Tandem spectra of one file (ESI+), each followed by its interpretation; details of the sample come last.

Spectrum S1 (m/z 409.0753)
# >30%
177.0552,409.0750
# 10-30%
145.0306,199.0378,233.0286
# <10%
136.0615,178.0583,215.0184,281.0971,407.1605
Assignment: Likely O-Feruloylgalactaric acid, COc1cc(C=CC(=O)OC(C(=O)O)C(O)C(O)C(O)C(=O)O)ccc1O (C16H18O11, [M+Na]+). RT 1.5 min.
Candidates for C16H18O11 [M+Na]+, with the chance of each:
O-Feruloylgalactaric acid, COc1cc(C=CC(=O)OC(C(=O)O)C(O)C(O)C(O)C(=O)O)ccc1O: 0.82
not listed: 0.18
Peak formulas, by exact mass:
409.0750 = C16H18NaO11+ (precursor)
215.0184 = C8H7O7+
177.0552 = C10H9O3+ feruloyl acylium

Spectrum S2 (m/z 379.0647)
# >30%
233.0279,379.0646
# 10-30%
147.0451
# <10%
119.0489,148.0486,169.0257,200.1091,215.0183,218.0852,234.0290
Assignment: Tentatively Coumaroyl + C6H9O8, O=C(C=Cc1ccc(O)cc1)OC(C(=O)O)C(O)C(O)C(O)C(=O)O (C15H16O10, [M+Na]+). RT 1.5 min.
Candidates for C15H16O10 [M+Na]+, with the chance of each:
Coumaroyl + C6H9O8, O=C(C=Cc1ccc(O)cc1)OC(C(=O)O)C(O)C(O)C(O)C(=O)O: 0.64
not listed: 0.36
Peak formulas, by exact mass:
379.0646 = C15H16NaO10+ (precursor)
215.0183 = C8H7O7+
169.0257 = C9H6NaO2+
147.0451 = C9H7O2+
119.0489 = C8H7O+

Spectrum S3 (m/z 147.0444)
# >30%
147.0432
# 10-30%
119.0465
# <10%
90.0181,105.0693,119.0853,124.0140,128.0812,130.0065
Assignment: Composition C9H7O2+; not identified further. A better scan would help confirm this. RT 1.4 min.

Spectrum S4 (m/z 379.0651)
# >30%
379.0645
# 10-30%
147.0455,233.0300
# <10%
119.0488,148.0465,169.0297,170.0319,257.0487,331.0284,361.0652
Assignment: Ion formula probably C15H16NaO10+. A better scan would help confirm this. RT 1.1 min.
Candidates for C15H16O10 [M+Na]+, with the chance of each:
Coumaroyl + C6H9O8, O=C(C=Cc1ccc(O)cc1)OC(C(=O)O)C(O)C(O)C(O)C(=O)O: 0.15
not listed: 0.85
Peak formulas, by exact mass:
379.0645 = C15H16NaO10+ (precursor)
257.0487 = C7H13O10+
233.0300 = C8H9O8+
119.0488 = C8H7O+

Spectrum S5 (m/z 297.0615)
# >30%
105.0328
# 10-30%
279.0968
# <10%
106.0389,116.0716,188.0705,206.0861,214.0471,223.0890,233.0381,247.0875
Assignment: Likely formula C13H12O8 ([M+H]+, ion C13H13O8+). A better scan would help confirm this. RT 1.3 min.
Candidates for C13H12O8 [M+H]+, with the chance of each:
2-(2-benzoyloxy-2-oxoethyl)-2-hydroxybutanedioic acid, O=C(O)CC(O)(CC(=O)OC(=O)c1ccccc1)C(=O)O: 0.08
2-benzoyloxypropane-1,2,3-tricarboxylic acid, O=C(O)CC(CC(=O)O)(OC(=O)c1ccccc1)C(=O)O: 0.05
not listed: 0.87
Peak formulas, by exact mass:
105.0328 = C7H5O+

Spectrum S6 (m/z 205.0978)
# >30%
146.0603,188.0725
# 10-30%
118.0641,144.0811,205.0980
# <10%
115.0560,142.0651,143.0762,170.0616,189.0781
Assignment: Composition C11H13N2O2+; not identified further. A better scan would help confirm this. RT 1.3 min.

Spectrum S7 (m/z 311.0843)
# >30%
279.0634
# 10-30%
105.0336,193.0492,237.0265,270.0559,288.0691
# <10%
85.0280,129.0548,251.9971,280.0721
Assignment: Reads as metal adduct ion. RT 1.7 min.

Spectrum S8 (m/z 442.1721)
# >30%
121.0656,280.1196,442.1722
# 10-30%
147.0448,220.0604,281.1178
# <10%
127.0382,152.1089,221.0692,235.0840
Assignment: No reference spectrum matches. No formula scored well. Precursor loses C6H10O5 to 280.1196. Fragments with one fitting formula: 121.0656 C8H9O+. RT 1.2 min.

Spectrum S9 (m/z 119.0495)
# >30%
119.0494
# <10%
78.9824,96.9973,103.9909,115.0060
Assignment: Composition C8H7O+; not identified further. A better scan would help confirm this. RT 1.3 min.

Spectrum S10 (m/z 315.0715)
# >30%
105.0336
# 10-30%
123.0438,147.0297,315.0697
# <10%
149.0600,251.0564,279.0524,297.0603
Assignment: Tentatively 2-benzoyloxy-3,4,5-trihydroxyhexanedioic acid, O=C(OC(C(=O)O)C(O)C(O)C(O)C(=O)O)c1ccccc1 (C13H14O9, [M+H]+). RT 1.4 min.
Candidates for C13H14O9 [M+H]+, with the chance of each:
2-benzoyloxy-3,4,5-trihydroxyhexanedioic acid, O=C(OC(C(=O)O)C(O)C(O)C(O)C(=O)O)c1ccccc1: 0.63
not listed: 0.37
Peak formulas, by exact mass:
315.0697 = C13H15O9+ (precursor)
297.0603 = C13H13O8+ (H2O lost)
251.0564 = C12H11O6+ (CH2O2 + H2O lost)
149.0600 = C9H9O2+
147.0297 = C5H7O5+
123.0438 = C7H7O2+
105.0336 = C7H5O+

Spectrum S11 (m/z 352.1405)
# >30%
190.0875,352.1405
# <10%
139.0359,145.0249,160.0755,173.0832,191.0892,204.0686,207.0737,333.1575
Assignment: Likely formula C17H21NO7 ([M+H]+, ion C17H22NO7+). A better scan would help confirm this. RT 1.5 min.
Candidates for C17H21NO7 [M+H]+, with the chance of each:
Cn1c(=O)cc(COC2OC(CO)C(O)C(O)C2O)c2ccccc21 (in silico): 0.07
Cn1c(COC2OC(CO)C(O)C(O)C2O)cc(=O)c2ccccc21 (in silico): 0.06
not listed: 0.87
Peak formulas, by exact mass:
352.1405 = C17H22NO7+ (precursor)
190.0875 = C11H12NO2+
160.0755 = C10H10NO+

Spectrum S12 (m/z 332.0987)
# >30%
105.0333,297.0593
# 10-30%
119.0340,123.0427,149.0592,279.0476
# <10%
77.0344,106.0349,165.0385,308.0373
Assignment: Likely formula C13H14O9 ([M+NH4]+, ion C13H18NO9+). A better scan would help confirm this. RT 1.4 min.
Candidates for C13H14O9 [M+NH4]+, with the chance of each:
2-benzoyloxy-3,4,5-trihydroxyhexanedioic acid, O=C(OC(C(=O)O)C(O)C(O)C(O)C(=O)O)c1ccccc1: 0.45
O=C(OC(C(O)C(=O)O)C(O)C(O)C(=O)O)c1ccccc1 (in silico): 0.04
not listed: 0.51
Peak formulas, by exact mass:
297.0593 = C13H13O8+ (H2O + NH3 lost)
279.0476 = C13H11O7+ (2 H2O + NH3 lost)
165.0385 = C5H9O6+
149.0592 = C9H9O2+
123.0427 = C7H7O2+
119.0340 = C4H7O4+
105.0333 = C7H5O+

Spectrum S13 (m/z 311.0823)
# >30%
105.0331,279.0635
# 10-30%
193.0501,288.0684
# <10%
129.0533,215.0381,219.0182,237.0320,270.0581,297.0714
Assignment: Reads as metal adduct ion. RT 1.7 min.

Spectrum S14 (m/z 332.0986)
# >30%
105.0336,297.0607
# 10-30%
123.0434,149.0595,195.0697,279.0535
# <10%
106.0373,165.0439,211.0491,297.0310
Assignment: Likely formula C13H14O9 ([M+NH4]+, ion C13H18NO9+). A better scan would help confirm this. RT 1.6 min.
Candidates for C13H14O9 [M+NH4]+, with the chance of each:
2-benzoyloxy-3,4,5-trihydroxyhexanedioic acid, O=C(OC(C(=O)O)C(O)C(O)C(O)C(=O)O)c1ccccc1: 0.28
not listed: 0.72
Peak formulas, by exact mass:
297.0607 = C13H13O8+ (H2O + NH3 lost)
149.0595 = C9H9O2+
123.0434 = C7H7O2+
105.0336 = C7H5O+

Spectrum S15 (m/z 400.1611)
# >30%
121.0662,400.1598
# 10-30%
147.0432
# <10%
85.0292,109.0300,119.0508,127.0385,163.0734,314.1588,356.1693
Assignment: Likely formula C18H25NO9 ([M+H]+, ion C18H26NO9+). A better scan would help confirm this. RT 1.1 min.
Candidates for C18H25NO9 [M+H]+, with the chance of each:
CNCCc1ccc(OC2OC(COC(=O)CC(=O)O)C(O)C(O)C2O)cc1 (in silico): 0.20
not listed: 0.80
Peak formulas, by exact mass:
400.1598 = C18H26NO9+ (precursor)
356.1693 = C17H26NO7+ (CO2 lost)
314.1588 = C15H24NO6+ (C3H2O3 lost)
147.0432 = C9H7O2+
127.0385 = C6H7O3+
121.0662 = C8H9O+
85.0292 = C4H5O2+

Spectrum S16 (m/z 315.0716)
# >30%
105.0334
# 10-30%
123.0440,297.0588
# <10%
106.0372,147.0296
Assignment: Tentatively 2-benzoyloxy-3,4,5-trihydroxyhexanedioic acid, O=C(OC(C(=O)O)C(O)C(O)C(O)C(=O)O)c1ccccc1 (C13H14O9, [M+H]+). RT 1.6 min.
Candidates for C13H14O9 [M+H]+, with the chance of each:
2-benzoyloxy-3,4,5-trihydroxyhexanedioic acid, O=C(OC(C(=O)O)C(O)C(O)C(O)C(=O)O)c1ccccc1: 0.65
not listed: 0.35
Peak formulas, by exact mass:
297.0588 = C13H13O8+ (H2O lost)
147.0296 = C5H7O5+
123.0440 = C7H7O2+
105.0334 = C7H5O+

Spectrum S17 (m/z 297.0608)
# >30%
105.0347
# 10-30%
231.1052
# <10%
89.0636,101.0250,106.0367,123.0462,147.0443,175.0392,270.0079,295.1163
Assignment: Likely formula C13H12O8 ([M+H]+, ion C13H13O8+). A better scan would help confirm this. RT 1.2 min.
Candidates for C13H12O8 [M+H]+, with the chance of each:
2-(2-benzoyloxy-2-oxoethyl)-2-hydroxybutanedioic acid, O=C(O)CC(O)(CC(=O)OC(=O)c1ccccc1)C(=O)O: 0.08
2-benzoyloxypropane-1,2,3-tricarboxylic acid, O=C(O)CC(CC(=O)O)(OC(=O)c1ccccc1)C(=O)O: 0.05
not listed: 0.87
Peak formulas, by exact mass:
175.0392 = C10H7O3+
147.0443 = C9H7O2+
105.0347 = C7H5O+

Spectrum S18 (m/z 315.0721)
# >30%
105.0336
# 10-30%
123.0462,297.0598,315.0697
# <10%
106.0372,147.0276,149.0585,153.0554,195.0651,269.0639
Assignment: Tentatively 2-benzoyloxy-3,4,5-trihydroxyhexanedioic acid, O=C(OC(C(=O)O)C(O)C(O)C(O)C(=O)O)c1ccccc1 (C13H14O9, [M+H]+). RT 1.2 min.
Candidates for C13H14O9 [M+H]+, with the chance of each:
2-benzoyloxy-3,4,5-trihydroxyhexanedioic acid, O=C(OC(C(=O)O)C(O)C(O)C(O)C(=O)O)c1ccccc1: 0.61
not listed: 0.39
Peak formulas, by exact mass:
315.0697 = C13H15O9+ (precursor)
297.0598 = C13H13O8+ (H2O lost)
269.0639 = C12H13O7+ (CH2O2 lost)
195.0651 = C10H11O4+
153.0554 = C8H9O3+
149.0585 = C9H9O2+
147.0276 = C5H7O5+
105.0336 = C7H5O+

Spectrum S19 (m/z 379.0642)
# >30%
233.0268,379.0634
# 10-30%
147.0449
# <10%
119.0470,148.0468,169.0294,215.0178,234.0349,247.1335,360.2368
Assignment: Tentatively Coumaroyl + C6H9O8, O=C(C=Cc1ccc(O)cc1)OC(C(=O)O)C(O)C(O)C(O)C(=O)O (C15H16O10, [M+Na]+). RT 1.4 min.
Candidates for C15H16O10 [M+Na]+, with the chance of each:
Coumaroyl + C6H9O8, O=C(C=Cc1ccc(O)cc1)OC(C(=O)O)C(O)C(O)C(O)C(=O)O: 0.63
not listed: 0.37
Peak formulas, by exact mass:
379.0634 = C15H16NaO10+ (precursor)
147.0449 = C9H7O2+
119.0470 = C6H8NaO+

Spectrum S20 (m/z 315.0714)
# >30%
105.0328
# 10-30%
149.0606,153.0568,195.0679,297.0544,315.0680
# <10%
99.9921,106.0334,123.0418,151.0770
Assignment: Tentatively 2-benzoyloxy-3,4,5-trihydroxyhexanedioic acid, O=C(OC(C(=O)O)C(O)C(O)C(O)C(=O)O)c1ccccc1 (C13H14O9, [M+H]+). A better scan would help confirm this. RT 1.2 min.
Candidates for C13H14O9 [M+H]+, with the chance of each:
2-benzoyloxy-3,4,5-trihydroxyhexanedioic acid, O=C(OC(C(=O)O)C(O)C(O)C(O)C(=O)O)c1ccccc1: 0.59
not listed: 0.41
Peak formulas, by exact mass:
315.0680 = C13H15O9+ (precursor)
149.0606 = C9H9O2+
105.0328 = C7H5O+

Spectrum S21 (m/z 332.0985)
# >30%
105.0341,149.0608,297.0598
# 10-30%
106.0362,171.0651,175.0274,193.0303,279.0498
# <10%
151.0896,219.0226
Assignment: Likely formula C13H14O9 ([M+NH4]+, ion C13H18NO9+). A better scan would help confirm this. RT 1.2 min.
Candidates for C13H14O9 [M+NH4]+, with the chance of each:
2-benzoyloxy-3,4,5-trihydroxyhexanedioic acid, O=C(OC(C(=O)O)C(O)C(O)C(O)C(=O)O)c1ccccc1: 0.45
O=C(OC(C(O)C(=O)O)C(O)C(O)C(=O)O)c1ccccc1 (in silico): 0.04
not listed: 0.51
Peak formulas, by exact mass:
297.0598 = C13H13O8+ (H2O + NH3 lost)
279.0498 = C13H11O7+ (2 H2O + NH3 lost)
171.0651 = C8H11O4+
149.0608 = C9H9O2+
105.0341 = C7H5O+

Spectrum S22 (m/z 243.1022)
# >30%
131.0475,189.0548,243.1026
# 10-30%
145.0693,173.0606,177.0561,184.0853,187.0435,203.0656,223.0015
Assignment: Composition C15H15O3+; not identified further. RT 1.5 min.

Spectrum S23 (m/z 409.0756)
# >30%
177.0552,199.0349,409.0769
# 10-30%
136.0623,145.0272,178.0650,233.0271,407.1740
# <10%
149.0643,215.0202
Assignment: Likely O-Feruloylgalactaric acid, COc1cc(C=CC(=O)OC(C(=O)O)C(O)C(O)C(O)C(=O)O)ccc1O (C16H18O11, [M+Na]+). A better scan would help confirm this. RT 1.5 min.
Candidates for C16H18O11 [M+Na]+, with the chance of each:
O-Feruloylgalactaric acid, COc1cc(C=CC(=O)OC(C(=O)O)C(O)C(O)C(O)C(=O)O)ccc1O: 0.80
not listed: 0.20
Peak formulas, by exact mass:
409.0769 = C16H18NaO11+ (precursor)
215.0202 = C8H7O7+
199.0349 = C10H8NaO3+
177.0552 = C10H9O3+ feruloyl acylium

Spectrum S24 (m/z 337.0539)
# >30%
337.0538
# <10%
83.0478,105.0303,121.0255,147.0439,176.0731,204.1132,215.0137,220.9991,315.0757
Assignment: Composition C13H14NaO9+; not identified further. Another ion of the same compound would help confirm this. RT 1.2 min.

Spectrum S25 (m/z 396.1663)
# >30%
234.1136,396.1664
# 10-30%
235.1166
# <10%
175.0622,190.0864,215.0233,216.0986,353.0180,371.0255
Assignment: Likely formula C19H25NO8 ([M+H]+, ion C19H26NO8+). RT 1.4 min.
Candidates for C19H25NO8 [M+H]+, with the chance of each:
CC(O)Cc1cc(=O)c2cc(OC3OC(CO)C(O)C(O)C3O)ccc2n1C (in silico): 0.12
not listed: 0.88
Peak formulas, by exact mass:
396.1664 = C19H26NO8+ (precursor)
234.1136 = C13H16NO3+
190.0864 = C11H12NO2+

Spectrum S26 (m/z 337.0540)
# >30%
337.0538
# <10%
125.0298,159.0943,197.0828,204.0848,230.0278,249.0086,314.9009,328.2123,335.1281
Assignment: Composition C13H14NaO9+; not identified further. Another ion of the same compound would help confirm this. RT 1.2 min.

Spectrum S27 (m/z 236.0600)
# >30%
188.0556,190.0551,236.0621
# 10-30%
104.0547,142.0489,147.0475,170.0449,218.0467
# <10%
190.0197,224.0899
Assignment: Likely formula C8H13NO5S ([M+H]+, ion C8H14NO5S+). Likely class: Carboxylic acids and derivatives. RT 1.3 min.
Peak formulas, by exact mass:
218.0467 = C8H12NO4S+ (H2O lost)
188.0556 = C7H10NO5+ (CH4S lost)
170.0449 = C7H8NO4+ (CH6OS lost)
147.0475 = C6H11O2S+ (C2H3NO3 lost)
142.0489 = C6H8NO3+ (C2H6O2S lost)

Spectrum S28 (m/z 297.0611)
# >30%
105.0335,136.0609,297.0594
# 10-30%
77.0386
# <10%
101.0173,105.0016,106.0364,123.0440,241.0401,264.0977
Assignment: Likely formula C13H12O8 ([M+H]+, ion C13H13O8+). A better scan would help confirm this. RT 1.4 min.
Candidates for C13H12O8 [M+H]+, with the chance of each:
2-(2-benzoyloxy-2-oxoethyl)-2-hydroxybutanedioic acid, O=C(O)CC(O)(CC(=O)OC(=O)c1ccccc1)C(=O)O: 0.08
2-benzoyloxypropane-1,2,3-tricarboxylic acid, O=C(O)CC(CC(=O)O)(OC(=O)c1ccccc1)C(=O)O: 0.05
not listed: 0.87
Peak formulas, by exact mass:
297.0594 = C13H13O8+ (precursor)
123.0440 = C7H7O2+
105.0335 = C7H5O+
77.0386 = C6H5+

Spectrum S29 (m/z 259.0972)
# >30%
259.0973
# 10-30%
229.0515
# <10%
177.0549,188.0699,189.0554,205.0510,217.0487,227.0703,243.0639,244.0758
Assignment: Likely formula C15H14O4 ([M+H]+, ion C15H15O4+). RT 1.5 min.

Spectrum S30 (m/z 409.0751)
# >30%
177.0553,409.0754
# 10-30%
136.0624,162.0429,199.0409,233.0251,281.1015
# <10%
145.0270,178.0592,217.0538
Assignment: Likely O-Feruloylgalactaric acid, COc1cc(C=CC(=O)OC(C(=O)O)C(O)C(O)C(O)C(=O)O)ccc1O (C16H18O11, [M+Na]+). Likely class: Organooxygen compounds. A better scan would help confirm this. RT 1.5 min.
Candidates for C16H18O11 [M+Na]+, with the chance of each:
O-Feruloylgalactaric acid, COc1cc(C=CC(=O)OC(C(=O)O)C(O)C(O)C(O)C(=O)O)ccc1O: 0.80
not listed: 0.20
Peak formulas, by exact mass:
409.0754 = C16H18NaO11+ (precursor)
217.0538 = C5H13O9+
177.0553 = C10H9O3+ feruloyl acylium

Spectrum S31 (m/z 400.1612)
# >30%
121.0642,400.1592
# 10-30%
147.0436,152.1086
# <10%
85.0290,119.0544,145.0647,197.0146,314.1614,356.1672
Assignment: Likely formula C18H25NO9 ([M+H]+, ion C18H26NO9+). A better scan would help confirm this. RT 1.1 min.
Candidates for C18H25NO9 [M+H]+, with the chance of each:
CNCCc1ccc(OC2OC(COC(=O)CC(=O)O)C(O)C(O)C2O)cc1 (in silico): 0.20
not listed: 0.80
Peak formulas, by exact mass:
400.1592 = C18H26NO9+ (precursor)
356.1672 = C17H26NO7+ (CO2 lost)
314.1614 = C15H24NO6+ (C3H2O3 lost)
147.0436 = C9H7O2+
145.0647 = C10H9O+
121.0642 = C8H9O+
85.0290 = C4H5O2+

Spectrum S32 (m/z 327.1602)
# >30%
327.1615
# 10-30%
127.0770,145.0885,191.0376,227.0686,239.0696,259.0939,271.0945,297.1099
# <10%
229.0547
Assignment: Ion formula probably C20H23O4+. RT 1.2 min.

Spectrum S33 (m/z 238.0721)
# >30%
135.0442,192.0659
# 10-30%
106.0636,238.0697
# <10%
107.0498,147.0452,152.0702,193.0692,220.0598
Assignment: Likely 3-[[carboxy(phenyl)methyl]amino]-3-oxopropanoic acid, O=C(O)CC(=O)NC(C(=O)O)c1ccccc1 (C11H11NO5, [M+H]+). RT 1.6 min.
Candidates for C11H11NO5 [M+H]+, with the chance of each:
3-[[carboxy(phenyl)methyl]amino]-3-oxopropanoic acid, O=C(O)CC(=O)NC(C(=O)O)c1ccccc1: 0.71
not listed: 0.29
Peak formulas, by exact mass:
238.0697 = C11H12NO5+ (precursor)
220.0598 = C11H10NO4+ (H2O lost)
192.0659 = C10H10NO3+ (CH2O2 lost)
152.0702 = C8H10NO2+ (*NC(C(=O)O)c1ccccc1)
147.0452 = C9H7O2+ (C2H5NO3 lost)
135.0442 = C8H7O2+ (*C(C(=O)O)c1ccccc1)
107.0498 = C7H7O+
106.0636 = C7H8N+

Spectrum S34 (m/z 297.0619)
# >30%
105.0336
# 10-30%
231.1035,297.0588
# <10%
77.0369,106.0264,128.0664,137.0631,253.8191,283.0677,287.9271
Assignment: Likely formula C13H12O8 ([M+H]+, ion C13H13O8+). A better scan would help confirm this. RT 1.2 min.
Candidates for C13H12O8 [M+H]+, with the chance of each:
2-(2-benzoyloxy-2-oxoethyl)-2-hydroxybutanedioic acid, O=C(O)CC(O)(CC(=O)OC(=O)c1ccccc1)C(=O)O: 0.08
2-benzoyloxypropane-1,2,3-tricarboxylic acid, O=C(O)CC(CC(=O)O)(OC(=O)c1ccccc1)C(=O)O: 0.05
not listed: 0.87
Peak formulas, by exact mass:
297.0588 = C13H13O8+ (precursor)
105.0336 = C7H5O+

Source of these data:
Sample origin: Citrus sinensis
Mass spectrometer: maXis 4G
Preparation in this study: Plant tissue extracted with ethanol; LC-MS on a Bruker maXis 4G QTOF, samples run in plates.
Material: Roots
Hlb disease rating: 3
Health: Non-Survivor
Strain: Parson Brown
Genotype: rootstock: Sour Orange
Project: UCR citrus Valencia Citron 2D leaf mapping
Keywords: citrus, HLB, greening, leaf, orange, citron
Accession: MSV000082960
